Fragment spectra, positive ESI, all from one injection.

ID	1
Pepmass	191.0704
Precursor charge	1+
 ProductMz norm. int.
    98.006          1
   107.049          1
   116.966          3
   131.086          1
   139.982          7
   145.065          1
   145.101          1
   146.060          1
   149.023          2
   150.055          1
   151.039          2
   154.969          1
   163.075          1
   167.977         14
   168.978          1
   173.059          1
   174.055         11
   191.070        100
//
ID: Losses from the precursor: C3H6 to 149.023. Tentative composition C11H11O3+. A better scan would help confirm this. Retention 3.3 min.

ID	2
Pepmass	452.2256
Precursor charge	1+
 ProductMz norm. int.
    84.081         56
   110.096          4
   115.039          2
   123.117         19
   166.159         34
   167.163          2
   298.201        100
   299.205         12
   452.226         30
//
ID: Fragments: 298.201 C16H28NO4+, 166.159 C11H20N+, 123.117 C9H15+, 110.096 C7H12N+, 84.081 C5H10N+. Tentatively COC(=O)CCC(=O)OCCN1C(C)(C)CC(OC(=O)CCC(=O)OC)CC1(C)C (C21H35NO8, [M+Na]+). Confidence 0.52. Retention 3.4 min.
Possible structures for C21H35NO8 [M+Na]+ (probability): COC(=O)CCC(=O)OCCN1C(C)(C)CC(OC(=O)CCC(=O)OC)CC1(C)C 52%; not listed 48%

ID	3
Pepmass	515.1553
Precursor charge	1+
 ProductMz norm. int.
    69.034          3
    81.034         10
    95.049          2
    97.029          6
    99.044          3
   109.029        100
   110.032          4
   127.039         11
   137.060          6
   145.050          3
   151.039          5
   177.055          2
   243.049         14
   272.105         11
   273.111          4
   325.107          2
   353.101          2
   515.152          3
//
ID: Fragments with one fitting formula: 137.060 C8H9O2+, 127.039 C6H7O3+, 109.029 C6H5O2+, 97.029 C5H5O2+, 81.034 C5H5O+. No confident formula. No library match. Retention 3.4 min.

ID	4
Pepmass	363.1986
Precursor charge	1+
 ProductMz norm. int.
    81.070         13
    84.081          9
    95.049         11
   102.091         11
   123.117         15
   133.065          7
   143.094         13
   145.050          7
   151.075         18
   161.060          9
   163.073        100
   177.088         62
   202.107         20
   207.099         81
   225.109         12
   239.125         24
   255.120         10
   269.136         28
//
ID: Fragment formulas: 269.136 C10H17N6O3+, 202.107 C9H16NO4+, 177.088 C7H9N6+, 163.073 C6H7N6+. Ion C13H27N6O6+, likely [M+H]+ of C13H26N6O6; structure open. Class: Organonitrogen compounds. Confidence 0.89. Retention 3.4 min.
Possible structures for C13H26N6O6 [M+H]+ (probability): COCN(CO)c1nc(N(CO)COC)nc(N(COC)COC)n1 46%; COCN(COC)c1nc(N(CO)CO)nc(N(COC)COC)n1 23%; not listed 31%

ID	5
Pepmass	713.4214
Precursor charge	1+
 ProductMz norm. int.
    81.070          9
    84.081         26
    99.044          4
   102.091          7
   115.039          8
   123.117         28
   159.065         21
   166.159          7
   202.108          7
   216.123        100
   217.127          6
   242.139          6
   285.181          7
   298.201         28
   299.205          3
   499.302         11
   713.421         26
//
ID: Fragment formulas: 298.201 C16H28NO4+, 216.123 C10H18NO4+, 123.117 C9H15+. Tentative composition C36H61N2O12+. Confidence 0.67. Retention 3.5 min.

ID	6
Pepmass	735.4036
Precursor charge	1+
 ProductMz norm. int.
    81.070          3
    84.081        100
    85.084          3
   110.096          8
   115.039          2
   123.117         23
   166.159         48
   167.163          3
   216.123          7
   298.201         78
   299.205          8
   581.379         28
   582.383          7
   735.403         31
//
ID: Fragments with one fitting formula: 166.159 C11H20N+, 123.117 C9H15+, 110.096 C7H12N+, 84.081 C5H10N+. Often a marker: 84.081 (lysine or pipecolate immonium); isomers are possible. No confident formula. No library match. Retention 3.5 min.

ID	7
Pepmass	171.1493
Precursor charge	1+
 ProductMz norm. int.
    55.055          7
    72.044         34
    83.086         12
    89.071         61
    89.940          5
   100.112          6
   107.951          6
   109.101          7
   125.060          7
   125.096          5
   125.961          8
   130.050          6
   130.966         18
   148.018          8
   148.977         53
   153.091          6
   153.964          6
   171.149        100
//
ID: Fragments: 109.101 C8H13+, 100.112 C6H14N+, 89.071 C3H9N2O+, 83.086 C6H11+, 72.044 C3H6NO+, 55.055 C4H7+. Tentatively 3-Cyclohexyl-1,1-dimethylurea, CN(C)C(=O)NC1CCCCC1 (C9H18N2O, [M+H]+). Confidence 0.57. Retention 3.5 min.
Possible structures for C9H18N2O [M+H]+ (probability): 3-Cyclohexyl-1,1-dimethylurea, CN(C)C(=O)NC1CCCCC1 57%; not listed 43%

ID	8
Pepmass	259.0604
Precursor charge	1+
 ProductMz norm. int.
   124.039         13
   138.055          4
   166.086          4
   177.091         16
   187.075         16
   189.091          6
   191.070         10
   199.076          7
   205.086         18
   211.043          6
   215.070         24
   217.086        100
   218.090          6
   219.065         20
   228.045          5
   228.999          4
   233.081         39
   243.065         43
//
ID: Likely calcium adduct ion: CaC8H15N2O5+. Confidence 0.67. Retention 3.5 min.

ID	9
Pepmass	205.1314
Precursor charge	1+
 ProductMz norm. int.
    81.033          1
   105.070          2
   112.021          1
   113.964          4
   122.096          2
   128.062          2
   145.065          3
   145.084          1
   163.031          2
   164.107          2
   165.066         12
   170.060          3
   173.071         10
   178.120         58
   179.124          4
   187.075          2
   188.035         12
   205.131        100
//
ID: Losses from the precursor: HCN to 178.120. Ion formula C10H18N2NaO+; adduct and structure open. A better scan would help confirm this. Confidence 0.93. Retention 3.5 min.

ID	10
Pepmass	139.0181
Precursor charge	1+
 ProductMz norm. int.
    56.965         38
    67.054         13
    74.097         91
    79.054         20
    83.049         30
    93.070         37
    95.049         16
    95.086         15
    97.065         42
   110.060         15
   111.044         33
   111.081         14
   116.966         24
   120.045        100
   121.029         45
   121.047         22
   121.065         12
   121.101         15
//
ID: No confident formula. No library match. Retention 3.6 min.

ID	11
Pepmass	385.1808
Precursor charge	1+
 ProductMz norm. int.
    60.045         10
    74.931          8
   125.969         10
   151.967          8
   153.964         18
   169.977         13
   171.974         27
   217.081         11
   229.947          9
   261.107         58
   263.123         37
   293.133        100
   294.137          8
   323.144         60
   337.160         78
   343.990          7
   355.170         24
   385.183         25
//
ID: Losses from the precursor: CH2O to 355.170. Assigned ions: 337.160 C12H22N6NaO4+, 323.144 C11H20N6NaO4+, 293.133 C10H18N6NaO3+. Tentatively COCN(CO)c1nc(N(CO)COC)nc(N(COC)COC)n1 (C13H26N6O6, [M+Na]+). Confidence 0.50. Retention 3.6 min.
Possible structures for C13H26N6O6 [M+Na]+ (probability): COCN(CO)c1nc(N(CO)COC)nc(N(COC)COC)n1 50%; COCN(COC)c1nc(N(CO)CO)nc(N(COC)COC)n1 10%; not listed 40%

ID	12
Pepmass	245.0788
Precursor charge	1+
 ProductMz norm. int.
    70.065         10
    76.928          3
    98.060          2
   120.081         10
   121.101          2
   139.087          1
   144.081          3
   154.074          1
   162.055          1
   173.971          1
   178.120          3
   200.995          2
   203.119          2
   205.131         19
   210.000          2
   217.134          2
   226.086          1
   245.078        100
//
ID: Fragments with one fitting formula: 139.087 C7H11N2O+, 121.101 C9H13+, 98.060 C5H8NO+, 70.065 C4H8N+. Often a marker: 70.065 (proline immonium); isomers are possible. No confident formula. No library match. Retention 3.6 min.

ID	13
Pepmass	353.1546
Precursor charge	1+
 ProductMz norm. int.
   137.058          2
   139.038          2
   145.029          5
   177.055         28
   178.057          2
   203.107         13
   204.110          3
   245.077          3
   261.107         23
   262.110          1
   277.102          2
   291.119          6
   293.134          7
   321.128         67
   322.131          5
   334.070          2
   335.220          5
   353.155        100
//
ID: Losses from the precursor: CH4O to 321.128. Tentative composition C12H22N6NaO5+. Another ion of the same compound would help confirm this. Confidence 0.75. Retention 3.6 min.

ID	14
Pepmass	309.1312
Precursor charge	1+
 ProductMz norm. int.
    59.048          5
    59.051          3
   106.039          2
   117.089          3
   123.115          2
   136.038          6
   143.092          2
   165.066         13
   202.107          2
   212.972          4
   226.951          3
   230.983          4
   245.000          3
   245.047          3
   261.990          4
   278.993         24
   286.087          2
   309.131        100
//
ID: Ion formula C14H22NaO6+; adduct and structure open. Another ion of the same compound would help confirm this. Retention 3.6 min.

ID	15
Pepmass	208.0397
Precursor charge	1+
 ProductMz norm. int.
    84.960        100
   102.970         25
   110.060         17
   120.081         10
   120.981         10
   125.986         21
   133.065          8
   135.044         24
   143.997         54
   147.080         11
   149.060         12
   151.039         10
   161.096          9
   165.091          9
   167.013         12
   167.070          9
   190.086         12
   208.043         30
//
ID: No confident formula. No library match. Retention 3.7 min.

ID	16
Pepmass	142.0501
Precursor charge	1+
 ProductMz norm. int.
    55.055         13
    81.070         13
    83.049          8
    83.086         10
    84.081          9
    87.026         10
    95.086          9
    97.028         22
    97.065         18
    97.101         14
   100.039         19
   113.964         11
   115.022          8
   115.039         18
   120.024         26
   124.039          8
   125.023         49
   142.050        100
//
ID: Losses from the precursor: NH3 to 125.023, HCN to 115.039, C2H2O to 100.039, CH3NO to 97.028. Ion formula C6H8NO3+; adduct and structure open. A better scan would help confirm this. Retention 3.7 min.

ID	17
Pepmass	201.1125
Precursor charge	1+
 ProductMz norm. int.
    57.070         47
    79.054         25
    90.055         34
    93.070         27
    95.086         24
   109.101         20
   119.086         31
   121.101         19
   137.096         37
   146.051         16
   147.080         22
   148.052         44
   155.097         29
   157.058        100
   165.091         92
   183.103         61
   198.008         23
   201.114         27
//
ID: Losses from the precursor: 2 H2O to 165.091, 3 H2O to 147.080, CH2O2 + H2O to 137.096. Main product ions: 165.091 C10H13O2+, 137.096 C9H13O+, 119.086 C9H11+, 57.070 C4H9+. Ion C10H17O4+, likely [M+H]+ of C10H16O4; structure open. Retention 3.7 min.

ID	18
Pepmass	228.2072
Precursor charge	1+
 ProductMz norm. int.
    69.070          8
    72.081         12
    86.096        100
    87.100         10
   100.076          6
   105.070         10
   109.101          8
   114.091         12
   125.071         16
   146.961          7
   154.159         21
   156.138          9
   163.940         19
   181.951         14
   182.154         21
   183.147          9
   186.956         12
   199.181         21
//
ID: Ion formula C12H26N3O+; adduct and structure open. A better scan would help confirm this. Confidence 0.92. Retention 3.7 min.

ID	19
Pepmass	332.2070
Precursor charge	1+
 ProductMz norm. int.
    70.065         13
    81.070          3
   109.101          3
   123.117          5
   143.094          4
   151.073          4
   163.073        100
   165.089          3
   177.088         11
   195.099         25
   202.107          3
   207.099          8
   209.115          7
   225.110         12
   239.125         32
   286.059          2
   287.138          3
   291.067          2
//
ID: Tentative composition C16H30NO6+. Another ion of the same compound would help confirm this. Some main peaks are unassigned, so the spectrum may be mixed. Retention 3.7 min.

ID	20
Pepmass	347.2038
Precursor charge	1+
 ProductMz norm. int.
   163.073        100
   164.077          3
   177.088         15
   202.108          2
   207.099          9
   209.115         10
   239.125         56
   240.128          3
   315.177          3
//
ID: Fragment formulas: 177.088 C7H9N6+, 163.073 C6H7N6+. Tentatively COCNc1nc(N(COC)COC)nc(N(COC)COC)n1 (C13H26N6O5, [M+H]+). Class: Triazines. Confidence 0.69. Retention 3.8 min.
Possible structures for C13H26N6O5 [M+H]+ (probability): COCNc1nc(N(COC)COC)nc(N(COC)COC)n1 69%; not listed 31%

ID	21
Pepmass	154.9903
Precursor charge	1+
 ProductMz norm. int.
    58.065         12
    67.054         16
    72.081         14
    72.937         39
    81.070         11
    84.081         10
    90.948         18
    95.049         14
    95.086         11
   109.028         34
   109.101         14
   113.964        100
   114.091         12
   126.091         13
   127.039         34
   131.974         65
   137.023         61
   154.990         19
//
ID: Likely iron adduct ion: FeC4H7N2O+. Confidence 0.93. Retention 3.8 min.

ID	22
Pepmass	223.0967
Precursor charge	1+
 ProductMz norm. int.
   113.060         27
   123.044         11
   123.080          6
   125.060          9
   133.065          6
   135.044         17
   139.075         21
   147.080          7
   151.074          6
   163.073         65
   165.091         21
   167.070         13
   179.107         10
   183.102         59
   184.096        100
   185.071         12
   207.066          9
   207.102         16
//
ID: Peaks explained: 165.091 C10H13O2+, 139.075 C8H11O2+, 113.060 C6H9O2+. Ion C12H15O4+, likely [M+H]+ of C12H14O4; structure open. Retention 3.8 min.

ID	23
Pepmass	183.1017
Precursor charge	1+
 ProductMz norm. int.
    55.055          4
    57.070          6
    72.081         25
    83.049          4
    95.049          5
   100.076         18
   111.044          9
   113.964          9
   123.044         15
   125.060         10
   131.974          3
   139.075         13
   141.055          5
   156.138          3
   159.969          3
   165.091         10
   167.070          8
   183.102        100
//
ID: Losses from the precursor: H2O to 165.091, C3H6 to 141.055. Assigned ions: 139.075 C8H11O2+, 125.060 C7H9O2+, 123.044 C7H7O2+. Ion formula C10H15O3+; adduct and structure open. Confidence 0.98. Retention 3.8 min.

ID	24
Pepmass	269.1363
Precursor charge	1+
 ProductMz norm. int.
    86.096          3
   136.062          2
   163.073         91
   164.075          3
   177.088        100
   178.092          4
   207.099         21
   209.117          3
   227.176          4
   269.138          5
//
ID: Tentative composition C12H22NaO5+. Another ion of the same compound would help confirm this. Confidence 0.79. Retention 3.8 min.

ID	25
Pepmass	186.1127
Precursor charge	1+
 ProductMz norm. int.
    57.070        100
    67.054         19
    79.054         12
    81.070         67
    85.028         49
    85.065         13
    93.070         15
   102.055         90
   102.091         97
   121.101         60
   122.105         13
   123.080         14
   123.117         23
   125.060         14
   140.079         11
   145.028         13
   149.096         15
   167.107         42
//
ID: Losses from the precursor: C5H7NO3 to 57.070. Fragment formulas: 102.091 C5H12NO+, 102.055 C4H8NO2+, 81.070 C6H9+, 57.070 C4H9+. Ion C9H16NO3+, likely [M+H]+ of C9H15NO3; structure open. Confidence 0.82. Retention 3.9 min.
Possible structures for C9H15NO3 [M+H]+ (probability): CC(=O)CC(=O)NC(=O)CC(C)C (in silico) 7%; 2-methyl-N-(3-oxobutanoyl)butanamide, CCC(C)C(=O)NC(=O)CC(C)=O 6%; N-(3-oxobutanoyl)pentanamide, CCCCC(=O)NC(=O)CC(C)=O 4%; not listed 83%

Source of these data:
Instrument: Q Exactive
Study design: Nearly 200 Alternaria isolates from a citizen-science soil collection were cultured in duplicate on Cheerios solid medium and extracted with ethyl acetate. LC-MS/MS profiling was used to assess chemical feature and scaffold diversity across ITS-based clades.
Run type: blank
Method: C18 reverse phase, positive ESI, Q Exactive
Project: Chemical and Genetic Fungal Diversity
Keywords: LCMS, ALTERNARIA
Accession: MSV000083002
